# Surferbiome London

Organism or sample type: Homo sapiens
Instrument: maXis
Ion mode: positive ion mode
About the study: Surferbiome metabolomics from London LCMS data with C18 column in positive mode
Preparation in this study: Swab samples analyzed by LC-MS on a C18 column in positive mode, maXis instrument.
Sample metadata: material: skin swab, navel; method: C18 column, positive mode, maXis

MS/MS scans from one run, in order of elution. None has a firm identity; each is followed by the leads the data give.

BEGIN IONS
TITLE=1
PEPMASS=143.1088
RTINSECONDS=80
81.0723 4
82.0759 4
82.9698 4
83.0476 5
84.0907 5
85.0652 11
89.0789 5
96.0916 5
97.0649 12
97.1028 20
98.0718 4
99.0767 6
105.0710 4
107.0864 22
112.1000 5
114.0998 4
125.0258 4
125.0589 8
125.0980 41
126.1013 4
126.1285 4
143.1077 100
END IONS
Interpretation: Losses from the precursor: H2O to 125.0980, 2 H2O to 107.0864, CH2O2 to 97.1028. Low-mass fragments fit 85.0652 C5H9O+.

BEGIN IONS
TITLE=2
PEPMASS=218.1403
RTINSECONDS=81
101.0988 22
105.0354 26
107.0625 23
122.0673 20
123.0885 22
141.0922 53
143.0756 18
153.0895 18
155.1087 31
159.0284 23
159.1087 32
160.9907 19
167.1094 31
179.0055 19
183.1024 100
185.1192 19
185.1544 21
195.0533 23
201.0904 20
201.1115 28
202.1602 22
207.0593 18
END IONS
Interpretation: The ion is C10H20NO4+. This scan alone may not settle the call. Much of the strong signal is not assigned to this ion.

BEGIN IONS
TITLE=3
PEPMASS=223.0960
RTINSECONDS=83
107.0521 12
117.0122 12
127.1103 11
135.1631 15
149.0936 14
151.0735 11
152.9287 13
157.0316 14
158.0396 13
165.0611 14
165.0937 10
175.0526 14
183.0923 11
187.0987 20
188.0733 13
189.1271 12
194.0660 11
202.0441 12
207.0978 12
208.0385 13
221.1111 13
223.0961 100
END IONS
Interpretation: Ion formula probably C12H15O4+. This scan alone may not settle the call. Much of the strong signal is not assigned to this ion.

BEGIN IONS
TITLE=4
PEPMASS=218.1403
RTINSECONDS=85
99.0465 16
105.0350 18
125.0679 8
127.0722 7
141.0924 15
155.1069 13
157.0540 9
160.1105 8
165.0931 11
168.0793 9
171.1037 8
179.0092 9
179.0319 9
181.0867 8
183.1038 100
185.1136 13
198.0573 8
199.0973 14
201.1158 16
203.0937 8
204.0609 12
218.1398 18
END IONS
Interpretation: Ion formula probably C10H20NO4+. This scan alone may not settle the call.

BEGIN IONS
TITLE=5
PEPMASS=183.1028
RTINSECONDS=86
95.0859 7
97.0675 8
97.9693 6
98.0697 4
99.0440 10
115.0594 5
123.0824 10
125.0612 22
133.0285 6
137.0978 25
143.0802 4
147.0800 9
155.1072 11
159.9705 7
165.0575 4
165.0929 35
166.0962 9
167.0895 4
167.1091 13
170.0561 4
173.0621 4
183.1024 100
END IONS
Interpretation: Losses from the precursor: CO to 155.1072, 2 H2O to 147.0800. Low-mass fragments fit 99.0440 C5H7O2+, 95.0859 C7H11+.

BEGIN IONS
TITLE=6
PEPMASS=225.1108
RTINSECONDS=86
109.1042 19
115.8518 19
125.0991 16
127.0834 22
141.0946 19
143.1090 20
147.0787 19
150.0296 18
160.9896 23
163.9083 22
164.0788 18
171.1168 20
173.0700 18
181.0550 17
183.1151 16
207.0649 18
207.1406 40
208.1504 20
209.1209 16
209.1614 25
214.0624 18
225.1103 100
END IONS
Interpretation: Ion formula probably C12H17O4+. This scan alone may not settle the call. Much of the strong signal is not assigned to this ion.

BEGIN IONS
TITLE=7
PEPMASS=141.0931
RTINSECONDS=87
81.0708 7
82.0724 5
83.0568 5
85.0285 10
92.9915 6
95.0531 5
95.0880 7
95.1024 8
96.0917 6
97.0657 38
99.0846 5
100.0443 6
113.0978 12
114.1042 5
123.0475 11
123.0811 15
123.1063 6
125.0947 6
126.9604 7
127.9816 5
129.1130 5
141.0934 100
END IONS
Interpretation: Losses from the precursor: H2O to 123.0811, CO to 113.0978, CH2O2 to 95.0880, C2H4O2 to 81.0708. Low-mass fragments fit 85.0285 C4H5O2+.

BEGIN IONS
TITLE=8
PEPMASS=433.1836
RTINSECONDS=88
81.0348 8
118.0842 17
149.0764 11
160.9874 8
203.2472 10
218.0570 9
223.0944 19
224.0979 9
224.8189 8
225.1111 28 C12H17O4+
227.0808 9
231.1700 8 C14H24NaO+
233.0803 100 C13H13O4+
234.0858 22
234.1231 10
238.0755 9
261.0724 8 C12H14NaO5+ loss of C9H16O3
261.1125 11 C15H17O4+ loss of C6H13NaO4
271.0457 10
297.1494 9
348.1183 10
371.0717 9
END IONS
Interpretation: Ion formula probably C21H30NaO8+.

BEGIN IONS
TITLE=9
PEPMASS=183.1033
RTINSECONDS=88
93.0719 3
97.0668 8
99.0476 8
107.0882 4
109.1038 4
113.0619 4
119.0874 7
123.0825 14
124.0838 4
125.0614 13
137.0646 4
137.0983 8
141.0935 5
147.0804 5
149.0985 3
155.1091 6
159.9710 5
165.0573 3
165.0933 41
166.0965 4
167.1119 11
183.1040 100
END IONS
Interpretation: Losses from the precursor: 2 H2O to 147.0804, CH2O2 to 137.0983, C2H4O2 to 123.0825, CH2O2 + H2O to 119.0874.

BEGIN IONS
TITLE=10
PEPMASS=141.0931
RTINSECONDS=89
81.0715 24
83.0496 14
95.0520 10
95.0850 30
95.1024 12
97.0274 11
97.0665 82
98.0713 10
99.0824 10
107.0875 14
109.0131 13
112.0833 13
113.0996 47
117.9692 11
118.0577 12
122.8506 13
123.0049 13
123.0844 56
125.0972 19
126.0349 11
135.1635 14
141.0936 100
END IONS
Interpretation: Losses from the precursor: C2H2O to 99.0824, C2H4O2 to 81.0715. Low-mass fragments fit 83.0496 C5H7O+.

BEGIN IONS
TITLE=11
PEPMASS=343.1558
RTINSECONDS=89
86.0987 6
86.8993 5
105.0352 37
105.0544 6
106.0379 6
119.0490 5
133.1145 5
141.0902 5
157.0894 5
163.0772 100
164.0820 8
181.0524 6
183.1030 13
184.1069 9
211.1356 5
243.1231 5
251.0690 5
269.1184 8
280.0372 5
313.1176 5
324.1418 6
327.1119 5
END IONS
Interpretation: Ion formula probably C20H23O5+. Much of the strong signal is not assigned to this ion.

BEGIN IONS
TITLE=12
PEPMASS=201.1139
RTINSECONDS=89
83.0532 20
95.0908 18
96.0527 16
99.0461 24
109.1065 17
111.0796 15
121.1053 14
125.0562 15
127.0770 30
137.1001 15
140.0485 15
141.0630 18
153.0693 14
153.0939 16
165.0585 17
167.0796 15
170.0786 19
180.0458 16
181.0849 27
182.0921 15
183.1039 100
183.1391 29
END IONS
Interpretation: Unknown.

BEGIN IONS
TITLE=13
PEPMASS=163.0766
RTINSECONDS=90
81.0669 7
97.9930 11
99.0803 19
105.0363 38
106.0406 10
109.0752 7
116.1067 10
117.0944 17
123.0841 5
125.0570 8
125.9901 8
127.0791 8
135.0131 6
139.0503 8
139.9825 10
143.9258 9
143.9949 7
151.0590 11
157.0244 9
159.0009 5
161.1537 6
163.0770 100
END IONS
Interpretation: Low-mass fragments fit 116.1067 C6H14NO+, 99.0803 C6H11O+.

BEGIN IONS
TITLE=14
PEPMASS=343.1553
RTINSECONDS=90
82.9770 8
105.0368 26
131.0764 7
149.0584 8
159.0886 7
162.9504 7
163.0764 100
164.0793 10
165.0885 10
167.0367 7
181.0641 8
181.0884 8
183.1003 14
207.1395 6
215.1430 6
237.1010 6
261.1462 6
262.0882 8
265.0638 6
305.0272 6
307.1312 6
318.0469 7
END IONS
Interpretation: The ion is C20H23O5+.

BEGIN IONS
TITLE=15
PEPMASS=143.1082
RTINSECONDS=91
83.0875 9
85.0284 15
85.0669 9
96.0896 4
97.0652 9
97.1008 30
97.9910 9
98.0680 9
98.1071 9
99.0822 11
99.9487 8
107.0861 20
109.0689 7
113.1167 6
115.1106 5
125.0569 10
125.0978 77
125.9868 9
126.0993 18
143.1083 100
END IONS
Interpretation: Losses from the precursor: H2O to 125.0978, 2 H2O to 107.0861, C2H6O to 97.0652, C2H4O2 to 83.0875. Low-mass fragments fit 97.1008 C7H13+, 97.0652 C6H9O+, 85.0284 C4H5O2+.
